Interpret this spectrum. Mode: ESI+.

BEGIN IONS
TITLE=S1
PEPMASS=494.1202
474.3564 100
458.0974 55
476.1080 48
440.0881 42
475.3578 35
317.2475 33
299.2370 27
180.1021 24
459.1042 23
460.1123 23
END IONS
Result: Mass differences fit H2O to 476.1080, 2 H2O to 458.0974, 3 H2O to 440.0881. No confident formula. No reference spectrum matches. tR 5.5 min.

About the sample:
Organism or sample type: Homo sapiens
Mass spectrometer: maXis
Study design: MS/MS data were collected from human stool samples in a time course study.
Material: stool
Method: maXis instrument, MS/MS
Title: Human Stool Study from Human Stool
Tags: Human, Time Course, Stool
Repository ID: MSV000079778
